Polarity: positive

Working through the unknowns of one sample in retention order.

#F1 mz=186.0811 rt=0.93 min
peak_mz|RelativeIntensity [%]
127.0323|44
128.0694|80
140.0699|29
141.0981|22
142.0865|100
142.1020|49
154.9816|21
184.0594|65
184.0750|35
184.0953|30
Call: No formula scored well. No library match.

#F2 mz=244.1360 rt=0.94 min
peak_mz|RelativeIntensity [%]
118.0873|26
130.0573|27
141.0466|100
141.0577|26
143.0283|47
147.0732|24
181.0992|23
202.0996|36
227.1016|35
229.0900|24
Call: Ion formula probably C15H18NO2+. Some main peaks are unassigned, so the spectrum may be mixed.

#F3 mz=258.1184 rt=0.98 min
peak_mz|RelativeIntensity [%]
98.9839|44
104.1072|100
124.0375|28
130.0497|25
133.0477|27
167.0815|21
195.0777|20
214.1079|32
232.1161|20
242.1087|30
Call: Small ions: 104.1072 C5H14NO+. No formula scored well. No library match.

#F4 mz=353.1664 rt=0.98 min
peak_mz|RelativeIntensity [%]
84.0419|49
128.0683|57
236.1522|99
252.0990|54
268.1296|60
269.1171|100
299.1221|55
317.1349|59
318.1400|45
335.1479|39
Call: No formula scored well. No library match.

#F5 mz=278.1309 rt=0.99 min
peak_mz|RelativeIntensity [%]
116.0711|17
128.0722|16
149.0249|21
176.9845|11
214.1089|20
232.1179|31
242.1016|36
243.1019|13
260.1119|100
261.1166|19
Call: No formula scored well. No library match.

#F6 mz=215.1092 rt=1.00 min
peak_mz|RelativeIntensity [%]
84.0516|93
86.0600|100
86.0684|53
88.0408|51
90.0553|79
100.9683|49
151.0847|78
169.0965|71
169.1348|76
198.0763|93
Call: Small ions: 86.0600 C4H8NO+. No formula scored well. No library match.

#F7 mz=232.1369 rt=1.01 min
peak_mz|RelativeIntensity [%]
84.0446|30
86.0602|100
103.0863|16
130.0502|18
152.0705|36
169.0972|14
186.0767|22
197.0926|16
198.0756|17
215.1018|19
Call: Small ions: 103.0863 C4H11N2O+, 86.0602 C4H8NO+. No formula scored well. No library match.

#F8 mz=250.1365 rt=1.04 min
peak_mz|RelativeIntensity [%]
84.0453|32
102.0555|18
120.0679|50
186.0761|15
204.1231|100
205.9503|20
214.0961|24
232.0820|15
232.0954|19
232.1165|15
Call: No formula scored well. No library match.

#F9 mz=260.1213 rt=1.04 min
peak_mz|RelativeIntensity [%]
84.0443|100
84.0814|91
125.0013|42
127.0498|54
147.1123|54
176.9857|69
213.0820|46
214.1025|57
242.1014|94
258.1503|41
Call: No formula scored well. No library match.

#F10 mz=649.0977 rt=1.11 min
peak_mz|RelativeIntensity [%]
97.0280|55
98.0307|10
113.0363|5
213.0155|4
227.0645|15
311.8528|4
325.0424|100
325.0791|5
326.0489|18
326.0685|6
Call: Ion formula probably C17H27N6O17P2+.
Candidates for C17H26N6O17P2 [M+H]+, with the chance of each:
  [N-]=[N+]=NCC(=O)NC1C(OP(=O)(O)OP(=O)(O)OCC2OC(n3ccc(=O)[nH]c3=O)C(O)C2O)OC(CO)C(O)C1O, p=46%
  something else, p=54%
Peak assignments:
  97.0280: C5H5O2+

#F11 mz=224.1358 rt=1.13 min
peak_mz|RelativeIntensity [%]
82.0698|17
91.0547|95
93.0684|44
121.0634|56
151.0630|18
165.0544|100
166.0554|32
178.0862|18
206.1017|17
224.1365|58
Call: No formula scored well. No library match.

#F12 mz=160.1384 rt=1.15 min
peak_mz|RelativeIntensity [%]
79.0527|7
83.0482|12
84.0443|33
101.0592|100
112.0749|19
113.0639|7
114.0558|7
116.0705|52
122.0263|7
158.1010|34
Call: No formula scored well. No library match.

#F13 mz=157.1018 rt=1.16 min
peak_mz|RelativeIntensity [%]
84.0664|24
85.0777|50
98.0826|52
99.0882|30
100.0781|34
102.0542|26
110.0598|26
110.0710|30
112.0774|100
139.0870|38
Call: No formula scored well. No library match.

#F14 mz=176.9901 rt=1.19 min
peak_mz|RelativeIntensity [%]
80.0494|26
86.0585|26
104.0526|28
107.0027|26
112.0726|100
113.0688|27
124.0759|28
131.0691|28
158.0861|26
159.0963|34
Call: No formula scored well. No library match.

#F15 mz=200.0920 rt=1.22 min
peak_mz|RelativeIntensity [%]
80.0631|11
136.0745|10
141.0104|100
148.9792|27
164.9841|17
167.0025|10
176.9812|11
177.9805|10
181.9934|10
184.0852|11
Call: Mass differences fit CH2O2 + H2O to 136.0745. No formula scored well. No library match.

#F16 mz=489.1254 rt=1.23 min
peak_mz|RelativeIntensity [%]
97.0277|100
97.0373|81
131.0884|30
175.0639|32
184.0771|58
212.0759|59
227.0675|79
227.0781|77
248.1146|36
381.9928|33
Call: Formula candidates: C19H22N4NaO10+, score 0.08. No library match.

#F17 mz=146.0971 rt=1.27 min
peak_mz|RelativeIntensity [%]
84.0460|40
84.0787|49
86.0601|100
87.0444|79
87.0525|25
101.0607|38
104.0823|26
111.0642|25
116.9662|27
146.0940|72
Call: No formula scored well. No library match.

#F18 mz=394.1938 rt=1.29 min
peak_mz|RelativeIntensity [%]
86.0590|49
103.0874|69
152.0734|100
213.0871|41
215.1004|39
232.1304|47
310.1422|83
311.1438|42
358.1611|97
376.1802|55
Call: Mass differences fit H2O to 376.1802. Small ions: 103.0874 C4H11N2O+, 86.0590 C4H8NO+. No formula scored well. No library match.

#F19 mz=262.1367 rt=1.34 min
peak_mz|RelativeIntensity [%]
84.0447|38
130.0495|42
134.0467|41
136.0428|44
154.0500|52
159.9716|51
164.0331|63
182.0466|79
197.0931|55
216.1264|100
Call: No formula scored well. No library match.

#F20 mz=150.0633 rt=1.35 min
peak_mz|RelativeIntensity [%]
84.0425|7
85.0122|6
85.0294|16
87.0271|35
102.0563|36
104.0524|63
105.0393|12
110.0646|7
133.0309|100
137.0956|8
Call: Small ions: 102.0563 C4H8NO2+. No formula scored well. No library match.

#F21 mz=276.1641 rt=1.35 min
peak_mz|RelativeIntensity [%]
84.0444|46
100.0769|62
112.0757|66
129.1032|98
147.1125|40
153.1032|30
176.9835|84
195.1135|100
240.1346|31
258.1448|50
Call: No formula scored well. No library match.

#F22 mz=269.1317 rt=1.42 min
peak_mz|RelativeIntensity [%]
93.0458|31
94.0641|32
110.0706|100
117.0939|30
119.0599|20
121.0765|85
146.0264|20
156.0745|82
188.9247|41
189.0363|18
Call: No formula scored well. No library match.

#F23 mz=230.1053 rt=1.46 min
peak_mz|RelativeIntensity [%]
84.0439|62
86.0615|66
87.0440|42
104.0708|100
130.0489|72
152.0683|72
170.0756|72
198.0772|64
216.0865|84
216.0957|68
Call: Mass differences fit CH4O to 198.0772, C6H10O4 to 84.0439. Small ions: 86.0615 C4H8NO+. No formula scored well. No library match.

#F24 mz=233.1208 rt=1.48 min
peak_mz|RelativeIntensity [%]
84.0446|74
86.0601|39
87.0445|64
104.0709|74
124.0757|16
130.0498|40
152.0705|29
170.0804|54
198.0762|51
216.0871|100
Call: Small ions: 104.0709 C4H10NO2+, 87.0445 C4H7O2+. No formula scored well. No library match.

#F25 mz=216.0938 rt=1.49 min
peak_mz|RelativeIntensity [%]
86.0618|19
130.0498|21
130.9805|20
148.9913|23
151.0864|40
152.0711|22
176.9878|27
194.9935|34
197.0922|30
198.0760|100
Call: Small ions: 86.0618 C4H8NO+. No formula scored well. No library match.

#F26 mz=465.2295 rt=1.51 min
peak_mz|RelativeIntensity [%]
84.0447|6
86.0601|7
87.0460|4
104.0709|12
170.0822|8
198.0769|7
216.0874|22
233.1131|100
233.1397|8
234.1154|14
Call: Small ions: 104.0709 C4H10NO2+, 86.0601 C4H8NO+. No formula scored well. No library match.

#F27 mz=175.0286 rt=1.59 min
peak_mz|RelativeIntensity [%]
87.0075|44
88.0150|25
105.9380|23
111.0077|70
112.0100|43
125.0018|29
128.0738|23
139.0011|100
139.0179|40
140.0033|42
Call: No formula scored well. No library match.

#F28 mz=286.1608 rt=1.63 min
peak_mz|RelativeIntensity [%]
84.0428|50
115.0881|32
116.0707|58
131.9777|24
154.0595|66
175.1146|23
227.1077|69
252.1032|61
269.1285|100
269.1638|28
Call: Small ions: 116.0707 C5H10NO2+, 115.0881 C5H11N2O+. Formula candidates: C16H20N3O2+, score 0.42. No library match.

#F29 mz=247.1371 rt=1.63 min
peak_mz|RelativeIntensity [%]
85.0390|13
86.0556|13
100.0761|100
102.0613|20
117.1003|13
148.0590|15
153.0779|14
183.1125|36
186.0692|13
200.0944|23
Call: Small ions: 85.0390 C3H5N2O+. No formula scored well. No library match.

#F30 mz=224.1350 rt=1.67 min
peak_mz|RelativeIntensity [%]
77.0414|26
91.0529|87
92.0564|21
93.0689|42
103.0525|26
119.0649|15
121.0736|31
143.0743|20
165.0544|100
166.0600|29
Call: No formula scored well. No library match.

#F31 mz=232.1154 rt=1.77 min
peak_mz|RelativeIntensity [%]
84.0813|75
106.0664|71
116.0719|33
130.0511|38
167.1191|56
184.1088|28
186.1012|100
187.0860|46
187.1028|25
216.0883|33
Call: Mass differences fit CH4S to 184.1088. Small ions: 116.0719 C5H10NO2+. No formula scored well. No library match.

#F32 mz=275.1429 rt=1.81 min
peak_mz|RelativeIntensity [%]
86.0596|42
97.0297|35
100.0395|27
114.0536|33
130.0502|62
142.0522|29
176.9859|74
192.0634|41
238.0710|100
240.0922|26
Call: Small ions: 86.0596 C4H8NO+. No formula scored well. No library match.

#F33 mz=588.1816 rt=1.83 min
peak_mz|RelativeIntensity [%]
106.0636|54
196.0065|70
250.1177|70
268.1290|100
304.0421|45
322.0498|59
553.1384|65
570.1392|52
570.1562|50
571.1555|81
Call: Mass differences fit NH3 to 571.1555, H2O + NH3 to 553.1384. No formula scored well. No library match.

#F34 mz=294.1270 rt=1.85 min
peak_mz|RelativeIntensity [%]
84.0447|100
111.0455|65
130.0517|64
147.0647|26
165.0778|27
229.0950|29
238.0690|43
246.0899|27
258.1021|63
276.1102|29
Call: Mass differences fit 2 H2O to 258.1021. No formula scored well. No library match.
